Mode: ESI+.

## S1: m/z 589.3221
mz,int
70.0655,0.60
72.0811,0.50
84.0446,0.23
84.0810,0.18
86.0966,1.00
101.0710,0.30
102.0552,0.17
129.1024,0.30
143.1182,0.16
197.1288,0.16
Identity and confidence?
By mass alone: 143.1182 C7H15N2O+, 102.0552 C4H8NO2+, 101.0710 C4H9N2O+, 86.0966 C5H12N+, 84.0810 C5H10N+, 84.0446 C4H6NO+, 72.0811 C4H10N+, 70.0655 C4H8N+. Often a marker: 86.0966 (leucine or isoleucine immonium), 84.0810 (lysine or pipecolate immonium), 84.0446 (glutamate or glutamine fragment); isomers are possible. Eluted at 2.0 min.

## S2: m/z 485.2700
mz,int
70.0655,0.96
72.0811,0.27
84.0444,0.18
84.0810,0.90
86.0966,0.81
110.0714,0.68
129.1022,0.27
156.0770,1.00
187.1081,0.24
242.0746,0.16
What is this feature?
Tentative composition C21H37N6O7+. This spectrum alone may not be enough to confirm it. (p = 0.52). Eluted at 2.0 min.
Peak formulas, by exact mass: m/z 187.1081 C8H15N2O3+ | m/z 156.0770 C6H10N3O2+ | m/z 110.0714 C5H8N3+ | m/z 86.0966 C5H12N+ | m/z 84.0810 C5H10N+ | m/z 84.0444 C4H6NO+ | m/z 72.0811 C4H10N+ | m/z 70.0655 C4H8N+

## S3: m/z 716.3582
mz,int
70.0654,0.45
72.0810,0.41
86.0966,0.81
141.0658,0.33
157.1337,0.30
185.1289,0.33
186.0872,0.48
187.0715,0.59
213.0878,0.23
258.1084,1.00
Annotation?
By mass alone: 157.1337 C8H17N2O+, 141.0658 C6H9N2O2+, 86.0966 C5H12N+, 72.0810 C4H10N+, 70.0654 C4H8N+. Often a marker: 86.0966 (leucine or isoleucine immonium), 70.0654 (proline immonium); isomers are possible. Eluted at 2.0 min.

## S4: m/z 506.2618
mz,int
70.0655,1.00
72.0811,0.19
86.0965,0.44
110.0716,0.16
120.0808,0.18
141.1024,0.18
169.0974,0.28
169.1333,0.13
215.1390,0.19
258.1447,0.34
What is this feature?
By mass alone: 169.0974 C8H13N2O2+, 141.1024 C7H13N2O+, 120.0808 C8H10N+, 86.0965 C5H12N+, 72.0811 C4H10N+, 70.0655 C4H8N+. Often a marker: 120.0808 (phenylalanine immonium), 86.0965 (leucine or isoleucine immonium), 70.0655 (proline immonium); isomers are possible. Eluted at 2.0 min.

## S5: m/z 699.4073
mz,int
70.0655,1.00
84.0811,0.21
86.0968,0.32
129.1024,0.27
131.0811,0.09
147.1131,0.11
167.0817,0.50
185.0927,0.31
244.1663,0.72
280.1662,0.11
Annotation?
Tentative composition C31H55N8O10+. (p = 0.72). Eluted at 2.0 min.
Peak formulas, by exact mass: m/z 280.1662 C14H22N3O3+ | m/z 244.1663 C11H22N3O3+ | m/z 185.0927 C8H13N2O3+ | m/z 167.0817 C8H11N2O2+ | m/z 147.1131 C6H15N2O2+ | m/z 131.0811 C5H11N2O2+ | m/z 86.0968 C5H12N+ | m/z 84.0811 C5H10N+ | m/z 70.0655 C4H8N+

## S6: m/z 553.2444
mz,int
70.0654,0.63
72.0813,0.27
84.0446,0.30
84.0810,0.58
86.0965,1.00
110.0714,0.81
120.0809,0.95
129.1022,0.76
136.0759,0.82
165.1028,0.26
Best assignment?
Likely formula C24H36N6O7S ([M+H]+, ion C24H37N6O7S+). Likely class: Polypeptides. A better scan would help confirm this. (p = 0.89). Eluted at 2.0 min.
Peak formulas, by exact mass: m/z 165.1028 C9H13N2O+ | m/z 136.0759 C8H10NO+ | m/z 120.0809 C8H10N+ | m/z 110.0714 C5H8N3+ | m/z 86.0965 C5H12N+ | m/z 84.0810 C5H10N+ | m/z 84.0446 C4H6NO+ | m/z 72.0813 C4H10N+ | m/z 70.0654 C4H8N+
Chance of each structure for C24H36N6O7S [M+H]+: CSCCC(NC(=O)C(CCC(N)=O)NC(=O)C(CCC(N)=O)NC(=O)C(N)Cc1ccccc1)C(=O)O (in silico) 0.17 | not listed 0.83

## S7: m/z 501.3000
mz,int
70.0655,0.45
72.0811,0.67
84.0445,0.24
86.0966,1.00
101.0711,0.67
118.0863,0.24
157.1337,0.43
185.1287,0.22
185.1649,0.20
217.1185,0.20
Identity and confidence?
By mass alone: 157.1337 C8H17N2O+, 118.0863 C5H12NO2+, 101.0711 C4H9N2O+, 86.0966 C5H12N+, 84.0445 C4H6NO+, 72.0811 C4H10N+, 70.0655 C4H8N+. Often a marker: 86.0966 (leucine or isoleucine immonium), 84.0445 (glutamate or glutamine fragment), 70.0655 (proline immonium); isomers are possible. Eluted at 2.0 min.

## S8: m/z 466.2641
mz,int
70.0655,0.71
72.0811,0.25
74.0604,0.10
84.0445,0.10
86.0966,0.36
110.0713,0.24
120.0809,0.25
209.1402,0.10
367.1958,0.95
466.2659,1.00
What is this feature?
Likely formula C20H37N5O6 ([M+Na]+, ion C20H37N5NaO6+). (p = 0.75). Eluted at 2.0 min.
Peak formulas, by exact mass: m/z 466.2659 precursor | m/z 367.1958 C15H28N4NaO5+ (C5H9NO lost) | m/z 209.1402 C10H17N4O+ | m/z 120.0809 C8H10N+ | m/z 110.0713 C5H8N3+ | m/z 86.0966 C5H12N+ | m/z 84.0445 C4H6NO+ | m/z 74.0604 C3H8NO+ | m/z 72.0811 C4H10N+ | m/z 70.0655 C4H8N+

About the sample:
Organism or sample type: Mus musculus
Instrument: Q Exactive
Study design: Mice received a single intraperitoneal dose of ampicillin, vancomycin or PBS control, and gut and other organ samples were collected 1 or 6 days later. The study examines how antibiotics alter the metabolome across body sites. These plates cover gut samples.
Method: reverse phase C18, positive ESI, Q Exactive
Material: jejunum
Extract: methanol-water (1:1)
Data set: ABX 3D Mouse Plates 1-16
